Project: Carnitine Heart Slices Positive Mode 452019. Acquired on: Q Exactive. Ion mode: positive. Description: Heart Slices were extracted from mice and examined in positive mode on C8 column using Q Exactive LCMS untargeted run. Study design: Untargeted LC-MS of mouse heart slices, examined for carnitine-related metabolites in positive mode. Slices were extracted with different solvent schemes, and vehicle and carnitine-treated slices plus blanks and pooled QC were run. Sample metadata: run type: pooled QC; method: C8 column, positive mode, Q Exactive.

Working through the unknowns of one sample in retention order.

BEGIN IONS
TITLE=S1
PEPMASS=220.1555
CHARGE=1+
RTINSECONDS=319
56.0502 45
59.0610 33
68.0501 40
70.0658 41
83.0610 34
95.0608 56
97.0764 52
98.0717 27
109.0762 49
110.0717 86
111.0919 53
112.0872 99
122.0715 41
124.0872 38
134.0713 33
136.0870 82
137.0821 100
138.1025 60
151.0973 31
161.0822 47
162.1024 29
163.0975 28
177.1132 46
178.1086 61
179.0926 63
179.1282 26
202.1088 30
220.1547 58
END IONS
Neutral losses: C3H6 to 178.1086, C3H9N to 161.0822. Formula candidates: C11H18N5+ (90% of fragment height). Under C11H18N5+: assigned ions: 178.1086 C8H12N5+, 163.0975 C8H11N4+, 162.1024 C9H12N3+, 161.0822 C8H9N4+, 151.0973 C7H11N4+, 138.1025 C7H12N3+, 137.0821 C6H9N4+, 136.0870 C7H10N3+, 134.0713 C7H8N3+, 124.0872 C6H10N3+, 122.0715 C6H8N3+, 112.0872 C5H10N3+, 111.0919 C6H11N2+, 110.0717 C5H8N3+, 109.0762 C6H9N2+, 98.0717 C4H8N3+, 97.0764 C5H9N2+, 95.0608 C5H7N2+, 83.0610 C4H7N2+, 70.0658 C4H8N+, 68.0501 C4H6N+, 59.0610 C2H7N2+, 56.0502 C3H6N+. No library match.

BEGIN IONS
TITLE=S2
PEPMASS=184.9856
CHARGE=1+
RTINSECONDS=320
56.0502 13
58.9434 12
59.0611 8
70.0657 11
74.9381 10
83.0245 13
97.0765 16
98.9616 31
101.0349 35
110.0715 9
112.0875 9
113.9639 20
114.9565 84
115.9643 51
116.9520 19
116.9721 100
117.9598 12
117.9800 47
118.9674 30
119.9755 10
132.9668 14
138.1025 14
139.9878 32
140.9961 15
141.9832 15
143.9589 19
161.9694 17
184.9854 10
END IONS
Likely inorganic or metal-containing ion.

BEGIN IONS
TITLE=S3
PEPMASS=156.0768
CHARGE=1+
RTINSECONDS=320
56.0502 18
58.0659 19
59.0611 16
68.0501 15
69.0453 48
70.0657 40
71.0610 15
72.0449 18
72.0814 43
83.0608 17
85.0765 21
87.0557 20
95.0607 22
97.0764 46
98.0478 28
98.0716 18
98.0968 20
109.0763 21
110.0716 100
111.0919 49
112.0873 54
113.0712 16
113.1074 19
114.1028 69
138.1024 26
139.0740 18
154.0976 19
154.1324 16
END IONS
Tentatively histidine, NC(Cc1c[nH]cn1)C(=O)O (C6H9N3O2, [M+H]+).
Structure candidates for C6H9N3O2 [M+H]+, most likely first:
- histidine, NC(Cc1c[nH]cn1)C(=O)O 0.61
- not listed 0.39
Peaks:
- 139.0740 = C6H9N3O+•
- 113.0712 = C5H9N2O+ (loss of HNCO)
- 112.0873 = C5H10N3+ (loss of CO2)
- 110.0716 = C5H8N3+ (loss of CH2O2)
- 98.0716 = C4H8N3+ (loss of C2H2O2)
- 97.0764 = C5H9N2+ (loss of CHNO2)
- 95.0607 = C5H7N2+ (loss of CH3NO2)
- 87.0557 = C3H7N2O+ (loss of C3H3NO)
- 85.0765 = C4H9N2+ (loss of C2HNO2)
- 83.0608 = C4H7N2+ (loss of C2H3NO2)
- 72.0814 = C4H10N+ (loss of C2N2O2)
- 72.0449 = C3H6NO+ (loss of C3H4N2O)
- 71.0610 = C3H7N2+ (loss of C3H3NO2)
- 70.0657 = C4H8N+ (loss of C2H2N2O2)
- 69.0453 = C3H5N2+ (loss of C3H5NO2)
- 68.0501 = C4H6N+ (loss of C2H4N2O2)
- 59.0611 = C2H7N2+ (loss of C4H3NO2)
- 58.0659 = C3H8N+ (loss of C3H2N2O2)
- 56.0502 = C3H6N+

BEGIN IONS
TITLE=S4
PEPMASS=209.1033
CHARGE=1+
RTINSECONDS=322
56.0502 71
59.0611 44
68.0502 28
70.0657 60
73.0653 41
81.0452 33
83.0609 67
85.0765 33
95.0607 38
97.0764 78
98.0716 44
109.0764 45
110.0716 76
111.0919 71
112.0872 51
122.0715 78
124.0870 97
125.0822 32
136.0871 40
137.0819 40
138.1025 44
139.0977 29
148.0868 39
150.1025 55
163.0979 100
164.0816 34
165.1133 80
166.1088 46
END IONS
Tentative composition C9H13N4O2+.
Peaks:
- 165.1133 = C8H13N4+ (loss of CO2)
- 164.0816 = C8H10N3O+ (loss of CH3NO)
- 163.0979 = C8H11N4+ (loss of CH2O2)
- 150.1025 = C8H12N3+ (loss of CHNO2)
- 148.0868 = C8H10N3+ (loss of CH3NO2)
- 139.0977 = C6H11N4+ (loss of C3H2O2)
- 138.1025 = C7H12N3+ (loss of C2HNO2)
- 137.0819 = C6H9N4+ (loss of C3H4O2)
- 136.0871 = C7H10N3+ (loss of C2H3NO2)
- 125.0822 = C5H9N4+ (loss of C4H4O2)
- 124.0870 = C6H10N3+ (loss of C3H3NO2)
- 122.0715 = C6H8N3+ (loss of C3H5NO2)
- 112.0872 = C5H10N3+ (loss of C4H3NO2)
- 111.0919 = C6H11N2+ (loss of C3H2N2O2)
- 110.0716 = C5H8N3+ (loss of C4H5NO2)
- 109.0764 = C6H9N2+
- 98.0716 = C4H8N3+
- 97.0764 = C5H9N2+
- 95.0607 = C5H7N2+
- 85.0765 = C4H9N2+
- 83.0609 = C4H7N2+
- 81.0452 = C4H5N2+
- 73.0653 = C4H9O+
- 70.0657 = C4H8N+
- 68.0502 = C4H6N+
- 59.0611 = C2H7N2+
- 56.0502 = C3H6N+

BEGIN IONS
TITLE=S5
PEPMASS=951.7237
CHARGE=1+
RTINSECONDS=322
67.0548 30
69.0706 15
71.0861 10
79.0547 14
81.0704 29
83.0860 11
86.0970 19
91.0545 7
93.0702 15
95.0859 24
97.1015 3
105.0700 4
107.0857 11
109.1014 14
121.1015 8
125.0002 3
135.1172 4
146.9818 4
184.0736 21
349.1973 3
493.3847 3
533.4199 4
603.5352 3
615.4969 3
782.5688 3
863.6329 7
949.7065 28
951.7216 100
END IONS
Fragments with one fitting formula: 135.1172 C10H15+, 121.1015 C9H13+, 109.1014 C8H13+, 107.0857 C8H11+, 105.0700 C8H9+, 97.1015 C7H13+, 95.0859 C7H11+, 93.0702 C7H9+, 91.0545 C7H7+, 86.0970 C5H12N+, 83.0860 C6H11+, 81.0704 C6H9+, 79.0547 C6H7+, 71.0861 C5H11+, 69.0706 C5H9+, 67.0548 C5H7+. Commonly read as 91.0545 (benzyl or tropylium), though other structures fit. No formula scored well. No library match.

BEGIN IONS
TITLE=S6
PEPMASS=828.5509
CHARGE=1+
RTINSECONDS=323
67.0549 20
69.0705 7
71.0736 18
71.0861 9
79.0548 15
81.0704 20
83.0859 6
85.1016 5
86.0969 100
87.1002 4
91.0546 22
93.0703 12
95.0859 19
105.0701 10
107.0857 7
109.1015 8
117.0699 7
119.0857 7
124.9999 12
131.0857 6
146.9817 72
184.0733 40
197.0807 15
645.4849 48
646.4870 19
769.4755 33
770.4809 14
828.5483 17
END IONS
Ion C46H80NNaO8P+, likely [M+Na]+ of C46H80NO8P; structure open. Class: Glycerophospholipids.
Peaks:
- 828.5483 = C46H80NNaO8P+ precursor
- 197.0807 = C10H13O4+
- 146.9817 = C2H5NaO4P+
- 131.0857 = C10H11+
- 119.0857 = C9H11+
- 117.0699 = C9H9+
- 109.1015 = C8H13+
- 107.0857 = C8H11+
- 105.0701 = C8H9+
- 95.0859 = C7H11+
- 93.0703 = C7H9+
- 91.0546 = C7H7+
- 86.0969 = C5H12N+
- 85.1016 = C6H13+
- 83.0859 = C6H11+
- 81.0704 = C6H9+
- 79.0548 = C6H7+
- 71.0861 = C5H11+
- 69.0705 = C5H9+
- 67.0549 = C5H7+

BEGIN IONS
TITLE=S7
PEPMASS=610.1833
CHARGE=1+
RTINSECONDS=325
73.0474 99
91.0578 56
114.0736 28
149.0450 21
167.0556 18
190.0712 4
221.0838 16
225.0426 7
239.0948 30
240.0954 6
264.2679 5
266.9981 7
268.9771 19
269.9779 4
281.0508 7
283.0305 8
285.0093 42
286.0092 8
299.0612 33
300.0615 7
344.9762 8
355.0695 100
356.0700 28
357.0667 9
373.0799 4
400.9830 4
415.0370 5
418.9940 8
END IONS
Likely siloxane background ion.

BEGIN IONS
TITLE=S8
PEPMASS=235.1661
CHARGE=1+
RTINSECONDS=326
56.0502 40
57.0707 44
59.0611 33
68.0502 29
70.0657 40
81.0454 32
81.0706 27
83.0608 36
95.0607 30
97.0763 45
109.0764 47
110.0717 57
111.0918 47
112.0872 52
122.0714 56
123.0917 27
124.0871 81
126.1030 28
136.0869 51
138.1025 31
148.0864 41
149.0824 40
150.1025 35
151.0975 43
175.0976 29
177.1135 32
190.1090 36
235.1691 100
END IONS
Neutral losses: C2H7N to 190.1090. Fragments with one fitting formula: 150.1025 C8H12N3+, 149.0824 C7H9N4+, 138.1025 C7H12N3+, 136.0869 C7H10N3+, 126.1030 C6H12N3+, 124.0871 C6H10N3+, 122.0714 C6H8N3+, 112.0872 C5H10N3+, 110.0717 C5H8N3+, 81.0706 C6H9+, 70.0657 C4H8N+, 59.0611 C2H7N2+, 57.0707 C4H9+, 56.0502 C3H6N+. Commonly read as 110.0717 (histidine immonium), 70.0657 (proline immonium), though other structures fit. Formula candidates: C11H19N6+ (90% of fragment height). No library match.

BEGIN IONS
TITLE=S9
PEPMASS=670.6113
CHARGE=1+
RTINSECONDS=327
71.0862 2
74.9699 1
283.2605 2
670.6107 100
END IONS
Composition C42H81NNaO3+; not identified further. Another ion of the same compound would help confirm this.

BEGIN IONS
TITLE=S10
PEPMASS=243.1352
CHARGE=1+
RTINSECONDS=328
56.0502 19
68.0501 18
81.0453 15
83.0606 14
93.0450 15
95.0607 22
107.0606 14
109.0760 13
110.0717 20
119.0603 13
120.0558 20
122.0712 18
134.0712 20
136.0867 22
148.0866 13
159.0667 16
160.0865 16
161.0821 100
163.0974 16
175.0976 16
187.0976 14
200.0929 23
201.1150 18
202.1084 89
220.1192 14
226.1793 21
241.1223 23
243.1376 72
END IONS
Fragments with one fitting formula: 136.0867 C7H10N3+, 134.0712 C7H8N3+, 122.0712 C6H8N3+, 120.0558 C6H6N3+, 110.0717 C5H8N3+, 109.0760 C6H9N2+, 107.0606 C6H7N2+, 95.0607 C5H7N2+, 93.0450 C5H5N2+, 83.0606 C4H7N2+, 81.0453 C4H5N2+, 68.0501 C4H6N+, 56.0502 C3H6N+. Commonly read as 110.0717 (histidine immonium), though other structures fit. Formula candidates: C12H15N6+ (78% of fragment height). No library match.

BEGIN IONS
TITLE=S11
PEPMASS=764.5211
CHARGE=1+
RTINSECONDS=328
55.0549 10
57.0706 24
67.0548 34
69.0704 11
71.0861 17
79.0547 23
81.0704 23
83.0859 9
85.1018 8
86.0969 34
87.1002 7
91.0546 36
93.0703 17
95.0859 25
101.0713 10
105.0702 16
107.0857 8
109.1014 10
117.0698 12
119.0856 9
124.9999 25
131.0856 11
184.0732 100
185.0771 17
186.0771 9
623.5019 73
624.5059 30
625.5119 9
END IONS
Tentative composition C43H75NO8P+. Class: Glycerophospholipids.
Peaks:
- 184.0732 = C5H15NO4P+
- 131.0856 = C10H11+
- 124.9999 = C2H6O4P+
- 119.0856 = C9H11+
- 117.0698 = C9H9+
- 109.1014 = C8H13+
- 107.0857 = C8H11+
- 105.0702 = C8H9+
- 95.0859 = C7H11+
- 93.0703 = C7H9+
- 91.0546 = C7H7+
- 86.0969 = C5H12N+
- 85.1018 = C6H13+
- 83.0859 = C6H11+
- 81.0704 = C6H9+
- 79.0547 = C6H7+
- 71.0861 = C5H11+
- 69.0704 = C5H9+
- 67.0548 = C5H7+
- 57.0706 = C4H9+
- 55.0549 = C4H7+

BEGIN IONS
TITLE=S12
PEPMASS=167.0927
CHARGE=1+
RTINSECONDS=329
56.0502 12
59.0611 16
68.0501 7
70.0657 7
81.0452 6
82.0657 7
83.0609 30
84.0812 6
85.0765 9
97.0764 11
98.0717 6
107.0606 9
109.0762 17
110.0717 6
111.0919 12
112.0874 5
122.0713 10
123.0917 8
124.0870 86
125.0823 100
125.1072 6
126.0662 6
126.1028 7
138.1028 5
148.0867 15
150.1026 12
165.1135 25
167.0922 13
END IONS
Ion C7H11N4O+, likely [M+H]+ of C7H10N4O; structure open. Class: Organonitrogen compounds.
Structure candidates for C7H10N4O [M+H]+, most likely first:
- CC(=O)Nc1nc(C)nc(C)n1 (in silico) 0.06
- CC(=O)Nc1nnc(C)c(C)n1 (in silico) 0.05
- N-[6-(methylamino)pyrimidin-4-yl]acetamide, CNc1cc(NC(C)=O)ncn1 0.04
- not listed 0.85
Peaks:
- 167.0922 = C7H11N4O+ precursor
- 126.0662 = C5H8N3O+ (loss of C2H3N)
- 125.0823 = C5H9N4+ (loss of C2H2O)
- 124.0870 = C6H10N3+ (loss of HNCO)
- 122.0713 = C6H8N3+ (loss of CH3NO)
- 112.0874 = C5H10N3+ (loss of C2HNO)
- 111.0919 = C6H11N2+ (loss of CN2O)
- 110.0717 = C5H8N3+ (loss of C2H3NO)
- 109.0762 = C6H9N2+ (loss of CH2N2O)
- 107.0606 = C6H7N2+ (loss of CH4N2O)
- 98.0717 = C4H8N3+ (loss of C3H3NO)
- 97.0764 = C5H9N2+ (loss of C2H2N2O)
- 85.0765 = C4H9N2+ (loss of C3H2N2O)
- 84.0812 = C5H10N+ (loss of C2HN3O)
- 83.0609 = C4H7N2+ (loss of C3H4N2O)
- 82.0657 = C5H8N+ (loss of C2H3N3O)
- 81.0452 = C4H5N2+ (loss of C3H6N2O)
- 70.0657 = C4H8N+ (loss of C3H3N3O)
- 68.0501 = C4H6N+ (loss of C3H5N3O)
- 59.0611 = C2H7N2+
- 56.0502 = C3H6N+

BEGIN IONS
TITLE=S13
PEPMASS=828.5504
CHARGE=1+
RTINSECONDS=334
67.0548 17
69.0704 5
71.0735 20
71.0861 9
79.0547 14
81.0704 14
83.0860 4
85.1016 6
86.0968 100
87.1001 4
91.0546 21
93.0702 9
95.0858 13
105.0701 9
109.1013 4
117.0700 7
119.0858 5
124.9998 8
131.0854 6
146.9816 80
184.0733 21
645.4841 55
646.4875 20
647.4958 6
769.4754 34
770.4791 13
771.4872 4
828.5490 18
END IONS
Ion C46H80NNaO8P+, likely [M+Na]+ of C46H80NO8P; structure open. Class: Glycerophospholipids.
Peaks:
- 828.5490 = C46H80NNaO8P+ precursor
- 146.9816 = C2H5NaO4P+
- 131.0854 = C10H11+
- 119.0858 = C9H11+
- 117.0700 = C9H9+
- 109.1013 = C8H13+
- 105.0701 = C8H9+
- 95.0858 = C7H11+
- 93.0702 = C7H9+
- 91.0546 = C7H7+
- 86.0968 = C5H12N+
- 85.1016 = C6H13+
- 81.0704 = C6H9+
- 79.0547 = C6H7+
- 71.0861 = C5H11+
- 69.0704 = C5H9+
- 67.0548 = C5H7+

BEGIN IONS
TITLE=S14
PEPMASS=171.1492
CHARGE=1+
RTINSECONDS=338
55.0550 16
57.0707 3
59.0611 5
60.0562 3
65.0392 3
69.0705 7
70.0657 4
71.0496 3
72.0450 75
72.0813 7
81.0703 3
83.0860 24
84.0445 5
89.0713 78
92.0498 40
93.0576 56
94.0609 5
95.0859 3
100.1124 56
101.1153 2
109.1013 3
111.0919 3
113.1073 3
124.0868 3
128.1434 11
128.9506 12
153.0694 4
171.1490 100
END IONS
Ion C9H19N2O+, likely [M+H]+ of C9H18N2O; structure open.
Peaks:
- 171.1490 = C9H19N2O+ precursor
- 128.1434 = C8H18N+ (loss of HNCO)
- 113.1073 = C6H13N2+ (loss of C3H6O)
- 111.0919 = C6H11N2+ (loss of C3H8O)
- 109.1013 = C8H13+ (loss of CH6N2O)
- 100.1124 = C6H14N+ (loss of C3H5NO)
- 95.0859 = C7H11+ (loss of C2H8N2O)
- 93.0576 = C6H7N+•
- 92.0498 = C6H6N+ (loss of C3H13NO)
- 89.0713 = C3H9N2O+ (loss of C6H10)
- 84.0445 = C4H6NO+ (loss of C5H13N)
- 83.0860 = C6H11+ (loss of C3H8N2O)
- 72.0813 = C4H10N+ (loss of C5H9NO)
- 72.0450 = C3H6NO+ (loss of C6H13N)
- 70.0657 = C4H8N+
- 69.0705 = C5H9+
- 59.0611 = C2H7N2+
- 55.0550 = C4H7+

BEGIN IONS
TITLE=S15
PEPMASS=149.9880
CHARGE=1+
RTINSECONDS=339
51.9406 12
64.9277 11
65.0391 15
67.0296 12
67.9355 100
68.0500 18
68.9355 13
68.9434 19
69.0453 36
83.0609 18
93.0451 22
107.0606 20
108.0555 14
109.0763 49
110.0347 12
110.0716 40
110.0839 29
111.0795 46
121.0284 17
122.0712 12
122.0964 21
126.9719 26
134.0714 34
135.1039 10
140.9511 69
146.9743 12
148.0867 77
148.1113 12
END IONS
No formula scored well. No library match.

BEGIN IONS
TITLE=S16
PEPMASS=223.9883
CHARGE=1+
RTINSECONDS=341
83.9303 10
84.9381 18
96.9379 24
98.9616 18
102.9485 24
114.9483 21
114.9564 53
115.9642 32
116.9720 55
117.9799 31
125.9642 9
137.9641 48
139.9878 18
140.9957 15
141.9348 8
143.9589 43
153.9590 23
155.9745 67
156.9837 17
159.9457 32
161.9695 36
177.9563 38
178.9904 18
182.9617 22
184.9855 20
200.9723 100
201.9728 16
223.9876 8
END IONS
Likely inorganic or metal-containing ion.

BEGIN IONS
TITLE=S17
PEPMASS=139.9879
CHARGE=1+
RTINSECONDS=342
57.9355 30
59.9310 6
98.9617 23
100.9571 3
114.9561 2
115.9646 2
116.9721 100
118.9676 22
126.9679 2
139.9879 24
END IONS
Likely inorganic or metal-containing ion.

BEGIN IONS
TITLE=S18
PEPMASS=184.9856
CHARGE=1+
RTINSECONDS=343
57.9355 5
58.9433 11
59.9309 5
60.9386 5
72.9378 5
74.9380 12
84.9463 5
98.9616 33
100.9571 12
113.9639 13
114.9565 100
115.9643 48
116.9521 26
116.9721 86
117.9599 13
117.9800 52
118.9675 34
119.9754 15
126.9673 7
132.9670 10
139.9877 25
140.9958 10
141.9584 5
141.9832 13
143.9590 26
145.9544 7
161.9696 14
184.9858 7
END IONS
Likely inorganic or metal-containing ion.

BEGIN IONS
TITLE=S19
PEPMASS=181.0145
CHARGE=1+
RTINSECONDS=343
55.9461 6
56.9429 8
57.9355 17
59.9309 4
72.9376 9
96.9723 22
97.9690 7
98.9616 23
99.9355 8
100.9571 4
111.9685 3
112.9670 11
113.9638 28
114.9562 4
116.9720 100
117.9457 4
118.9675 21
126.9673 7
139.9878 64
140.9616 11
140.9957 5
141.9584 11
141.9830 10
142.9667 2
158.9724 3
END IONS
Likely inorganic or metal-containing ion.
